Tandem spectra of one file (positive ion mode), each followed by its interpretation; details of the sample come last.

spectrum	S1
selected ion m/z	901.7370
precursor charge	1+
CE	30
342.807|22.0
184.073|100.0 [C5H15NO4P+]
145.408|21.7
106.961|22.6
-> Tentative composition C51H102N2O8P+. It comes off at 884 s.

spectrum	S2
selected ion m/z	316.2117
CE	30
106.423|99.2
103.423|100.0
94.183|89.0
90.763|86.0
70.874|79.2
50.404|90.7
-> Tentative composition C16H30NO5+. A better scan would help confirm this. Some main peaks are unassigned, so the spectrum may be mixed. It comes off at 884 s.

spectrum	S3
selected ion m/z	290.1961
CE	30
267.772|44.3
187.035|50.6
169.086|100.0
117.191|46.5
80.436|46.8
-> Tentative composition C14H28NO5+. A better scan would help confirm this. Some main peaks are unassigned, so the spectrum may be mixed. The spectrum may be mixed. It comes off at 884 s.

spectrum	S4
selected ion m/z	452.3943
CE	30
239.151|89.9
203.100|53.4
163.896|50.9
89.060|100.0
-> Tentative composition C24H54NO6+. A better scan would help confirm this. It comes off at 884 s.

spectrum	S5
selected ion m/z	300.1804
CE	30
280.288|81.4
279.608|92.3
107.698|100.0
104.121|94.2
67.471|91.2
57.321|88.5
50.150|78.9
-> Tentative composition C15H26NO5+. A better scan would help confirm this. Some main peaks are unassigned, so the spectrum may be mixed. It comes off at 884 s.

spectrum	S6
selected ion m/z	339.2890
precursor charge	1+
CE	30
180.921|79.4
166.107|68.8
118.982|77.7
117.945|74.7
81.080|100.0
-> The ion is C21H39O3+. A better scan would help confirm this. Some main peaks are unassigned, so the spectrum may be mixed. The spectrum may be mixed. It comes off at 885 s.

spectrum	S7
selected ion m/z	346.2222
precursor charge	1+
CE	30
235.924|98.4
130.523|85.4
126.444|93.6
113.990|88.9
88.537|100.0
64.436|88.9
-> Tentative composition C17H32NO6+. A better scan would help confirm this. Some main peaks are unassigned, so the spectrum may be mixed. It comes off at 885 s.

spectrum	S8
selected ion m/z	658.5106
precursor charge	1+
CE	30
133.086|76.3 [C6H13O3+]
107.553|30.7
89.060|100.0 [C4H9O2+]
-> Tentative composition C33H72NO11+. It comes off at 885 s.

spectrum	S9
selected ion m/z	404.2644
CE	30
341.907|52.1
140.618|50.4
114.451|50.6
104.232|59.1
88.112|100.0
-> Tentative composition C20H38NO7+. A better scan would help confirm this. Some main peaks are unassigned, so the spectrum may be mixed. It comes off at 885 s.

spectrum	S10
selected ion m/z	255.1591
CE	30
202.885|45.3
195.139|50.8 [C12H19O2+ loss of C2H4O2]
155.047|49.9
111.044|100.0 [C6H7O2+]
-> Tentative composition C14H23O4+. A better scan would help confirm this. The spectrum may be mixed. It comes off at 885 s.

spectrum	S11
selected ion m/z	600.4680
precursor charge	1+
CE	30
415.257|48.1
298.792|40.9
242.787|43.5
209.156|41.3
133.086|100.0 [C6H13O3+]
89.060|78.1 [C4H9O2+]
-> Tentatively Polidocanol, CCCCCCCCCCCCOCCOCCOCCOCCOCCOCCOCCOCCOCCO or a related isomer (C30H62O10, [M+NH4]+). A better scan would help confirm this. It comes off at 885 s.
Chance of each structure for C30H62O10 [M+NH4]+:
Polidocanol, CCCCCCCCCCCCOCCOCCOCCOCCOCCOCCOCCOCCOCCO: 29%
CCCCCCCOCCOCCOCCOCCOCCOCCOCCOCCOCCOCCCCC: 5%
CCCCCCOCCOCCOCCOCCOCCOCCOCCOCCOCCOCCCCCC: 5%
other: 61%

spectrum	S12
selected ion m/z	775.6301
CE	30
185.077|12.9
184.073|100.0 [C5H15NO4P+]
86.096|2.5
-> Likely the lipid SM 38:1;O3 (C43H88N2O7P, [M]+). The spectrum may be mixed. It comes off at 886 s.

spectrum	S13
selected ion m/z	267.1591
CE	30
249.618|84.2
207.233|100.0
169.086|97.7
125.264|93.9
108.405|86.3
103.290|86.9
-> Tentative composition C15H23O4+. A better scan would help confirm this. Some main peaks are unassigned, so the spectrum may be mixed. It comes off at 886 s.

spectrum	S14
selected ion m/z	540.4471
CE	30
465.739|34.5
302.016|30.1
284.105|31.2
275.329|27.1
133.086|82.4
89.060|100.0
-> Tentative composition C28H62NO8+. It comes off at 886 s.
Chance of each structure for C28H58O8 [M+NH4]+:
CCCCCCCCCCCCCCOCCOCCOCCOCCOCCOCCOCCO: 22%
other: 78%

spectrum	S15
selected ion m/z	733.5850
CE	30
592.540|100.0 [C34H75NO4P+]
591.539|16.2
577.319|4.7
574.558|12.8
366.336|5.2 [C23H44NO2+]
250.254|10.1
229.993|4.7
209.779|4.1
188.211|4.4
121.101|4.1 [C9H13+]
109.102|6.1 [C8H13+]
95.086|11.3 [C7H11+]
-> Tentative composition C40H82N2O7P+. The spectrum may be mixed. It comes off at 886 s.

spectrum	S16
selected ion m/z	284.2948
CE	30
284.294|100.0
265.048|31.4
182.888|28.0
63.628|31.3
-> Tentative composition C18H38NO+. A better scan would help confirm this. It comes off at 886 s.

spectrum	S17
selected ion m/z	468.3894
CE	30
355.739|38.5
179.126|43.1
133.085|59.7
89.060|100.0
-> Tentative composition C24H54NO7+. It comes off at 886 s.
Chance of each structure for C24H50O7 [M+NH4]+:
Hexaethylene glycol monododecyl ether, CCCCCCCCCCCCOCCOCCOCCOCCOCCOCCO: 26%
other: 74%

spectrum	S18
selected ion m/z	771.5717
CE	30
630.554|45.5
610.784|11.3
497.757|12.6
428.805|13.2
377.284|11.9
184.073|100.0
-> Tentative composition C43H81NO8P+. What was isolated is the M+1 isotope of that ion. It comes off at 886 s.

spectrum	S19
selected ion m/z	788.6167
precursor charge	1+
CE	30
184.073|100.0 [C5H15NO4P+]
129.631|2.5
125.000|3.0
88.938|2.1
-> Ion C44H87NO8P+, likely [M+H]+ of C44H86NO8P; structure open. Class: Glycerophospholipids. It comes off at 887 s.

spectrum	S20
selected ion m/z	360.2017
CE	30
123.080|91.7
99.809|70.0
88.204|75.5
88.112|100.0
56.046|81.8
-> Tentative composition C17H30NO7+. Another ion of the same compound would help confirm this. The spectrum may be mixed. It comes off at 887 s.

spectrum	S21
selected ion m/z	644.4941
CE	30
415.306|41.6
336.367|46.9
133.086|80.8 [C6H13O3+]
89.060|100.0 [C4H9O2+]
-> Tentatively CCCCCCCCCCCCOCCOCCOCCOCCOCCOCCOCCOCCOCCOCCO or a related isomer (C32H66O11, [M+NH4]+). It comes off at 887 s.
Chance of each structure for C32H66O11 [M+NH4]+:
CCCCCCCCCCCCOCCOCCOCCOCCOCCOCCOCCOCCOCCOCCO: 52%
CCCCCCOCCOCCOCCOCCOCCOCCOCCOCCOCCOCCOCCCCCC: 5%
CCCCCCCOCCOCCOCCOCCOCCOCCOCCOCCOCCOCCOCCCCC: 5%
other: 38%

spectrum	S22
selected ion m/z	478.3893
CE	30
332.202|12.9
288.826|13.0
88.112|100.0 [C5H14N+]
58.255|14.4
-> Tentative composition C29H52NO4+. The spectrum may be mixed. It comes off at 887 s.

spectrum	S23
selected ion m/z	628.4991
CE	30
409.666|51.4
240.997|45.7
133.086|100.0 [C6H13O3+]
89.060|75.2 [C4H9O2+]
-> Ion C32H70NO10+, likely [M+NH4]+ of C32H66O10; structure open. It comes off at 888 s.
Chance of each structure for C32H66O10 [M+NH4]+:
CCCCCCCCCCCCCCOCCOCCOCCOCCOCCOCCOCCOCCOCCO: 26%
CCCCCCCCOCCOCCOCCOCCOCCOCCOCCOCCOCCOCCCCCC: 7%
CCCCCCCOCCOCCOCCOCCOCCOCCOCCOCCOCCOCCCCCCC: 6%
CCCCCCCCCCCCOCCCCOCCOCCOCCOCCOCCOCCOCCOCCO: 3%
other: 58%

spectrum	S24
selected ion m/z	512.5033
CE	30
512.503|100.0 [precursor]
283.262|34.4 [C18H35O2+]
274.279|7.6
256.263|63.1 [C16H34NO+]
177.112|10.5
133.086|21.4
113.081|6.9
99.070|7.3
89.060|17.7
88.112|12.3 [C5H14N+]
83.064|8.4
56.945|8.2
-> Tentative composition C32H66NO3+. The spectrum may be mixed. It comes off at 888 s.

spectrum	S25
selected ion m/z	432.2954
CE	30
171.044|25.9 [C11H7O2+]
99.044|35.4 [C5H7O2+]
88.112|100.0 [C5H14N+]
73.254|25.0
62.642|23.4
53.341|25.7
-> Tentative composition C22H42NO7+. The spectrum may be mixed. It comes off at 888 s.

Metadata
Organism: Caenorhabditis elegans
Instrument: Thermo Orbitrap ID-X Tribrid
Time: day 1 adult
Method: positive mode lipidomics, C18
Material: whole worms (day 1 adults)
Medium: NGM plates with OP50, 51 mM NaCl
Genotype: osm-8(dr170) mutant
This injection: sample source: C.Elegans tissue
Title: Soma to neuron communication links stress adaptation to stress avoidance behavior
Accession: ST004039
